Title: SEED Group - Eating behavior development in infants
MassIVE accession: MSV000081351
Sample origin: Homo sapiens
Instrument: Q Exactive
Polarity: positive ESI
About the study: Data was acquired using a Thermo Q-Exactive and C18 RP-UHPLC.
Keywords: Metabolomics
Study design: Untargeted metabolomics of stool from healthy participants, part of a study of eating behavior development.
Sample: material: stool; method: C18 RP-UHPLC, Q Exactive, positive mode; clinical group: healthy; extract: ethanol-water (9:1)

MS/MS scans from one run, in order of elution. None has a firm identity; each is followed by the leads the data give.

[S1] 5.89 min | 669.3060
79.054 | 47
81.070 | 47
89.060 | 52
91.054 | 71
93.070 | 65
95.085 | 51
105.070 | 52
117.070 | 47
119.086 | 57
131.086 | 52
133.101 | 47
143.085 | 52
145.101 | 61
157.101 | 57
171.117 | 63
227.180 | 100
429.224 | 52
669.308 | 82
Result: Small ions: 171.117 C13H15+, 157.101 C12H13+, 145.101 C11H13+, 143.085 C11H11+, 131.086 C10H11+, 119.086 C9H11+, 117.070 C9H9+, 105.070 C8H9+, 95.085 C7H11+, 93.070 C7H9+, 91.054 C7H7+, 89.060 C4H9O2+, 81.070 C6H9+, 79.054 C6H7+. Formula candidates: C28H49N2O16+ 0.26. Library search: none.

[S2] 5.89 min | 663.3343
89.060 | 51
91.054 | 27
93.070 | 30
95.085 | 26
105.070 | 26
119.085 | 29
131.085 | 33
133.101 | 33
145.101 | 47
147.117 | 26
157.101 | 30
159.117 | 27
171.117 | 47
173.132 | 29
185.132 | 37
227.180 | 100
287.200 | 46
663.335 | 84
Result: Small ions: 173.132 C13H17+, 171.117 C13H15+, 159.117 C12H15+, 157.101 C12H13+, 147.117 C11H15+, 145.101 C11H13+, 131.085 C10H11+, 119.085 C9H11+, 105.070 C8H9+, 95.085 C7H11+, 93.070 C7H9+, 91.054 C7H7+, 89.060 C4H9O2+. Formula candidates: C28H56O15P+ 0.25; C33H52NaO12+ 0.13; C35H51O12+ 0.13. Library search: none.

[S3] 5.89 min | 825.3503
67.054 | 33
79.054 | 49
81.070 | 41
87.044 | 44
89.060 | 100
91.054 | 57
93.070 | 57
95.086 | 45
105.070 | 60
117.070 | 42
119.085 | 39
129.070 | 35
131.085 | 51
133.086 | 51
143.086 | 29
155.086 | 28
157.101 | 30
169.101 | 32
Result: Small ions: 169.101 C13H13+, 157.101 C12H13+, 155.086 C12H11+, 143.086 C11H11+, 131.085 C10H11+, 129.070 C10H9+, 119.085 C9H11+, 117.070 C9H9+, 105.070 C8H9+, 95.086 C7H11+, 93.070 C7H9+, 91.054 C7H7+, 89.060 C4H9O2+, 87.044 C4H7O2+, 81.070 C6H9+, 79.054 C6H7+, 67.054 C5H7+. No confident formula. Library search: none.

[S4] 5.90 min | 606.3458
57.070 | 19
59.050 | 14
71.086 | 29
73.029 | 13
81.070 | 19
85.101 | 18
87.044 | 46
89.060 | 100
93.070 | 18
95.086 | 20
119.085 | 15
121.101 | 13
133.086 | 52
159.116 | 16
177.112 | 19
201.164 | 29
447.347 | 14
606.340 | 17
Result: Small ions: 159.116 C12H15+, 121.101 C9H13+, 119.085 C9H11+, 95.086 C7H11+, 93.070 C7H9+, 89.060 C4H9O2+, 87.044 C4H7O2+, 85.101 C6H13+, 81.070 C6H9+, 73.029 C3H5O2+, 71.086 C5H11+, 59.050 C3H7O+, 57.070 C4H9+. Formula candidates: C29H52NO12+ 0.17. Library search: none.

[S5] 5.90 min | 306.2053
84.081 | 3
84.960 | 2
229.146 | 4
243.054 | 2
244.169 | 100 C16H22NO+ (C2H6O2 lost)
245.173 | 7
261.064 | 3
306.206 | 36 C18H28NO3+ precursor
Result: Likely formula C18H27NO3 ([M+H]+, ion C18H28NO3+).

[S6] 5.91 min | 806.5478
81.070 | 7 C6H9+
87.044 | 13 C4H7O2+
89.060 | 40 C4H9O2+
93.070 | 8 C7H9+
95.085 | 9 C7H11+
97.028 | 8 C5H5O2+
119.085 | 7 C9H11+
126.055 | 25
131.085 | 8 C10H11+
133.086 | 21
138.055 | 9
147.117 | 13 C11H15+
168.065 | 15 C8H10NO3+
199.169 | 100 C12H23O2+
206.102 | 10 C8H16NO5+
309.220 | 17 C22H29O+
369.242 | 8 C24H33O3+
414.213 | 9 C20H32NO8+
Result: Best ion formula, uncertain: C38H80NO16+.

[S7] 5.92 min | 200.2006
57.070 | 8 C4H9+ (C8H17NO lost)
67.055 | 3 C5H7+ (C7H19NO lost)
71.086 | 3 C5H11+ (C7H15NO lost)
74.060 | 4 C3H8NO+ (C9H18 lost)
74.097 | 3 C4H12N+ (C8H14O lost)
81.070 | 3 C6H9+ (C6H17NO lost)
84.081 | 2 C5H10N+ (C7H16O lost)
86.096 | 2 C5H12N+ (C7H14O lost)
88.076 | 17 C4H10NO+ (C8H16 lost)
95.085 | 3 C7H11+ (C5H15NO lost)
102.091 | 9 C5H12NO+ (C7H14 lost)
116.107 | 3 C6H14NO+ (C6H12 lost)
128.950 | 2
131.974 | 2
151.070 | 2
176.980 | 2
182.118 | 3
200.201 | 100 C12H26NO+ precursor
Result: [M+H]+ of C12H25NO; probably Dodecanamide, CCCCCCCCCCCC(N)=O or a near isomer. Class: Fatty Acyls.
Chance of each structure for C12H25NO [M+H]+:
- Dodecanamide, CCCCCCCCCCCC(N)=O (71%)
- none of these (29%)

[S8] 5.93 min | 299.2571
57.070 | 17 C4H9+
67.054 | 23 C5H7+
69.070 | 31 C5H9+
71.086 | 13 C5H11+
81.070 | 50 C6H9+
83.086 | 39 C6H11+
89.060 | 100
95.085 | 81 C7H11+
97.101 | 29 C7H13+
98.975 | 15
109.101 | 43 C8H13+ (C10H22O3 lost)
111.117 | 13 C8H15+ (C10H20O3 lost)
123.117 | 27 C9H15+ (C9H20O3 lost)
133.086 | 63
177.112 | 15
221.227 | 14 C16H29+ (C2H6O3 lost)
239.237 | 18 C16H31O+ (C2H4O2 lost)
283.174 | 45
Result: Likely formula C18H34O3 ([M+H]+, ion C18H35O3+).

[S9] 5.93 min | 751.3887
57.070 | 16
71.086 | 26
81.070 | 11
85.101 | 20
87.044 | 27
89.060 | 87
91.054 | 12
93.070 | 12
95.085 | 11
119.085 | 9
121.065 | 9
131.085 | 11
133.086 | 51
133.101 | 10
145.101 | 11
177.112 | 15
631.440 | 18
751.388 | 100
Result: Formula candidates: C39H59O14+ 0.74. If right, neutral C39H58O14, [M+H]+. Under C39H59O14+: assigned ions: 177.112 C8H17O4+, 145.101 C11H13+, 131.085 C10H11+, 121.065 C8H9O+, 119.085 C9H11+, 95.085 C7H11+, 93.070 C7H9+, 91.054 C7H7+, 89.060 C4H9O2+, 87.044 C4H7O2+, 85.101 C6H13+, 81.070 C6H9+, 71.086 C5H11+, 57.070 C4H9+. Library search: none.

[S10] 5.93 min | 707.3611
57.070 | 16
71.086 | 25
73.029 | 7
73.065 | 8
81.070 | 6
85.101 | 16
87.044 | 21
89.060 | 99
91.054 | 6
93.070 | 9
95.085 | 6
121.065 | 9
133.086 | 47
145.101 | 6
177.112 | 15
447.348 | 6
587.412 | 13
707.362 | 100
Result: Small ions: 145.101 C11H13+, 121.065 C8H9O+, 95.085 C7H11+, 93.070 C7H9+, 91.054 C7H7+, 89.060 C4H9O2+, 87.044 C4H7O2+, 85.101 C6H13+, 81.070 C6H9+, 73.065 C4H9O+, 73.029 C3H5O2+, 71.086 C5H11+, 57.070 C4H9+. Formula candidates: C37H55O13+ 0.18. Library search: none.

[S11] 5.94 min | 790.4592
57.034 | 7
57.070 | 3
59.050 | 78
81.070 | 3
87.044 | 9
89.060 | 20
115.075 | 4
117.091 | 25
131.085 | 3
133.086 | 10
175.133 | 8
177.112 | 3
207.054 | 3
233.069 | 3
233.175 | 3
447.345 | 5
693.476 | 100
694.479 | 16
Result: Small ions: 117.091 C6H13O2+, 89.060 C4H9O2+, 87.044 C4H7O2+, 59.050 C3H7O+, 57.034 C3H5O+. No confident formula. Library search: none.

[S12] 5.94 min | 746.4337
81.070 | 9 C6H9+
87.044 | 13 C4H7O2+
89.060 | 35 C4H9O2+
93.070 | 8 C7H9+
95.049 | 10 C6H7O+
95.085 | 8 C7H11+
105.070 | 8 C8H9+
119.085 | 8 C9H11+
131.085 | 11 C10H11+
133.086 | 21
145.101 | 9 C11H13+
157.101 | 9 C12H13+
159.117 | 8 C12H15+
251.179 | 8
309.221 | 16 C22H29O+
369.244 | 8
649.450 | 100 C32H66NaO11+ (H3NO3S lost)
650.453 | 16
Result: Best ion formula, uncertain: C32H69NNaO14S+. Another ion of the same compound would help confirm this.

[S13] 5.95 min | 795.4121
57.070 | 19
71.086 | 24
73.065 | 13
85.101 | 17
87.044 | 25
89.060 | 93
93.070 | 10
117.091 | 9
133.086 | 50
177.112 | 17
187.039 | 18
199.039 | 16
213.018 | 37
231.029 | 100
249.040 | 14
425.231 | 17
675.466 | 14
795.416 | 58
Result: Small ions: 117.091 C6H13O2+, 93.070 C7H9+, 89.060 C4H9O2+, 87.044 C4H7O2+, 85.101 C6H13+, 73.065 C4H9O+, 71.086 C5H11+, 57.070 C4H9+. No confident formula. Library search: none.

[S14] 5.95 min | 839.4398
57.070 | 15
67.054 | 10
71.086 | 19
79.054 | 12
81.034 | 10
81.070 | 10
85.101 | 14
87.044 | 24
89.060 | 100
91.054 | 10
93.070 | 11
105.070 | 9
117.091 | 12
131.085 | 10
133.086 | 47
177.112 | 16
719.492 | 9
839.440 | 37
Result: Small ions: 131.085 C10H11+, 117.091 C6H13O2+, 105.070 C8H9+, 93.070 C7H9+, 91.054 C7H7+, 89.060 C4H9O2+, 87.044 C4H7O2+, 85.101 C6H13+, 81.070 C6H9+, 81.034 C5H5O+, 79.054 C6H7+, 71.086 C5H11+, 67.054 C5H7+, 57.070 C4H9+. No confident formula. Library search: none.

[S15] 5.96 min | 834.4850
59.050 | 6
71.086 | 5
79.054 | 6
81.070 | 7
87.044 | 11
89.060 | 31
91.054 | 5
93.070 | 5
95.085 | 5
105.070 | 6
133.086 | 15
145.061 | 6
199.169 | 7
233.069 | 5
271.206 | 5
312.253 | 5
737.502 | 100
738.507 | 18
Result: Small ions: 145.061 C5H9N2O3+, 105.070 C8H9+, 93.070 C7H9+, 91.054 C7H7+, 89.060 C4H9O2+, 87.044 C4H7O2+, 81.070 C6H9+, 79.054 C6H7+, 59.050 C3H7O+. No confident formula. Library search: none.

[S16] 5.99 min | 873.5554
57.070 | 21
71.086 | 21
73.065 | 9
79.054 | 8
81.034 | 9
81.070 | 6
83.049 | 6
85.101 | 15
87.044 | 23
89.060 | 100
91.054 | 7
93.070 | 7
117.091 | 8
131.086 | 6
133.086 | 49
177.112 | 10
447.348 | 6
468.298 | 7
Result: Small ions: 131.086 C10H11+, 93.070 C7H9+, 91.054 C7H7+, 89.060 C4H9O2+, 87.044 C4H7O2+, 85.101 C6H13+, 83.049 C5H7O+, 81.070 C6H9+, 81.034 C5H5O+, 79.054 C6H7+, 73.065 C4H9O+, 71.086 C5H11+, 57.070 C4H9+. No confident formula. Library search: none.

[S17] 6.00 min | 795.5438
57.070 | 7 C4H9+
71.086 | 8 C5H11+
73.029 | 8 C3H5O2+
79.054 | 9 C6H7+
81.070 | 10 C6H9+
87.044 | 21 C4H7O2+
89.060 | 58 C4H9O2+
93.070 | 10 C7H9+
95.085 | 13 C7H11+
107.086 | 7 C8H11+
121.101 | 9 C9H13+
131.085 | 7 C10H11+
133.086 | 27
145.101 | 7 C11H13+
177.113 | 9 C8H17O4+
177.164 | 8 C13H21+
447.345 | 8
795.544 | 100 C39H80NaO14+ precursor
Result: [M+Na]+ of C39H80O14, probably CC(O)COC(C)COC(C)COC(C)COC(C)COC(C)COC(C)COC(C)COC(C)COC(C)COC(C)COC(C)COC(C)CO. Class: Organooxygen compounds. Another ion of the same compound would help confirm this.

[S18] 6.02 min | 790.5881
57.034 | 7 C3H5O+
59.050 | 100 C3H7O+
89.060 | 3
99.080 | 2
115.075 | 5 C6H11O2+
117.091 | 34 C6H13O2+
175.133 | 11 C9H19O3+
233.174 | 4
447.347 | 3
Result: [M+NH4]+ of C39H80O14, probably CC(O)COC(C)COC(C)COC(C)COC(C)COC(C)COC(C)COC(C)COC(C)COC(C)COC(C)COC(C)COC(C)CO. Class: Organooxygen compounds.
Chance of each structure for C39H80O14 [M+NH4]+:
- CC(O)COC(C)COC(C)COC(C)COC(C)COC(C)COC(C)COC(C)COC(C)COC(C)COC(C)COC(C)COC(C)CO (77%)
- none of these (23%)

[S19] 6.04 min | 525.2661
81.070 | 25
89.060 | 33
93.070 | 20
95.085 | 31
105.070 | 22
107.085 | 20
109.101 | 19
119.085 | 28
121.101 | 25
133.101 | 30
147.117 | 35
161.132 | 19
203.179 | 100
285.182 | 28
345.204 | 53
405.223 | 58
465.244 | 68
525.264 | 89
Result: Mass differences fit C2H4O2 to 465.244, C6H12O6 to 345.204. Small ions: 161.132 C12H17+, 147.117 C11H15+, 121.101 C9H13+, 119.085 C9H11+, 109.101 C8H13+, 107.085 C8H11+, 105.070 C8H9+, 95.085 C7H11+, 93.070 C7H9+, 89.060 C4H9O2+, 81.070 C6H9+. Formula candidates: C22H41N2O12+ 0.14. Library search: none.

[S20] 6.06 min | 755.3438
67.055 | 65 C5H7+
79.054 | 82 C6H7+
81.070 | 71 C6H9+
89.060 | 89 C4H9O2+
91.054 | 100 C7H7+
93.070 | 96 C7H9+
95.085 | 80 C7H11+
105.070 | 71 C8H9+
117.070 | 68 C9H9+
119.085 | 72 C9H11+
129.070 | 68 C10H9+
131.086 | 69 C10H11+
133.101 | 57
143.086 | 51 C11H11+
145.101 | 75 C11H13+
171.117 | 66 C13H15+
197.132 | 54 C15H17+
253.195 | 74 C19H25+
Result: Best ion formula, uncertain: C35H56NaO16+. The call may need more than this one scan.

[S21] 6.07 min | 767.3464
67.055 | 16 C5H7+
79.054 | 20 C6H7+
81.070 | 20 C6H9+
87.044 | 34 C4H7O2+
89.060 | 100 C4H9O2+
91.054 | 23 C7H7+
93.070 | 24 C7H9+
95.086 | 20 C7H11+
105.070 | 23 C8H9+
117.070 | 20 C9H9+
119.086 | 23 C9H11+
129.070 | 17 C10H9+
131.085 | 23 C10H11+
133.086 | 49
143.086 | 19 C11H11+
145.101 | 17 C11H13+
177.112 | 18 C8H17O4+
767.345 | 16 C36H56NaO16+ precursor
Result: Likely formula C36H56O16 ([M+Na]+, ion C36H56NaO16+). Another ion of the same compound would help confirm this.

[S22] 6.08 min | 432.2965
81.070 | 44 C6H9+
89.060 | 42 C4H9O2+
93.070 | 23 C7H9+
95.085 | 56 C7H11+
107.085 | 23 C8H11+
109.101 | 48 C8H13+
121.101 | 41 C9H13+
123.117 | 24 C9H15+
133.086 | 26
133.101 | 24
135.117 | 52 C10H15+
147.117 | 30 C11H15+
161.132 | 32 C12H17+
175.148 | 21 C13H19+
177.164 | 21 C13H21+
217.195 | 100 C16H25+
235.206 | 42 C16H27O+ (C6H15NO6 lost)
295.226 | 36 C18H31O3+ (C4H11NO4 lost)
Result: Likely formula C22H38O7 ([M+NH4]+, ion C22H42NO7+).

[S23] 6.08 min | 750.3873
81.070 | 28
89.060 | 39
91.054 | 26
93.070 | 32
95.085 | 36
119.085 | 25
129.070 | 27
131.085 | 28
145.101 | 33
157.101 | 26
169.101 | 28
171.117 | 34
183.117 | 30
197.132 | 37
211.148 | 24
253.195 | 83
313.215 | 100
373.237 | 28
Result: Small ions: 171.117 C13H15+, 169.101 C13H13+, 157.101 C12H13+, 145.101 C11H13+, 131.085 C10H11+, 129.070 C10H9+, 119.085 C9H11+, 95.085 C7H11+, 93.070 C7H9+, 91.054 C7H7+, 89.060 C4H9O2+, 81.070 C6H9+. Formula candidates: C35H60NO16+ 0.26. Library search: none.

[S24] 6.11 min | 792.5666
57.070 | 14 C4H9+
59.050 | 2
71.086 | 17 C5H11+
73.065 | 6 C4H9O+
83.086 | 2
85.101 | 19 C6H13+
87.044 | 15 C4H7O2+
89.060 | 100 C4H9O2+
90.063 | 2
99.117 | 3
107.070 | 2
117.091 | 7 C6H13O2+
131.070 | 4 C6H11O3+
133.086 | 49
141.164 | 3
177.112 | 13 C8H17O4+
221.138 | 2
447.346 | 5
Result: [M+NH4]+ of C38H78O15; probably CCCCCCCCCCOCCOCCOCCOCCOCCOCCOCCOCCOCCOCCOCCOCCOCCOCCO or a near isomer. Class: Organooxygen compounds.
Chance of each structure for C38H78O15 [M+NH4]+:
- CCCCCCCCCCOCCOCCOCCOCCOCCOCCOCCOCCOCCOCCOCCOCCOCCOCCO (71%)
- none of these (29%)

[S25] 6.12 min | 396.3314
57.070 | 12 C4H9+
71.086 | 15 C5H11+
85.101 | 15 C6H13+
89.060 | 100 C4H9O2+
133.086 | 62
151.096 | 5 C6H15O4+
177.112 | 10 C8H17O4+
195.123 | 5 C8H19O5+
239.149 | 47 C10H23O6+ (C10H23N lost)
240.152 | 2
379.305 | 6 C20H43O6+ (NH3 lost)
Result: Tentatively 2-[2-[2-[2-(2-decoxyethoxy)ethoxy]ethoxy]ethoxy]ethanol, CCCCCCCCCCOCCOCCOCCOCCOCCO or a related isomer (C20H42O6, [M+NH4]+). Class: Organooxygen compounds.
Chance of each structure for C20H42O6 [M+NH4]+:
- 2-[2-[2-[2-(2-decoxyethoxy)ethoxy]ethoxy]ethoxy]ethanol, CCCCCCCCCCOCCOCCOCCOCCOCCO (52%)
- CCCCC(C)CCCCOCCOCCOCCOCCOCCO (6%)
- CCCCCCC(C)CCOCCOCCOCCOCCOCCO (5%)
- CC(C)CCCCCCCOCCOCCOCCOCCOCCO (4%)
- CCCCCC(C)CCCOCCOCCOCCOCCOCCO (4%)
- none of these (29%)
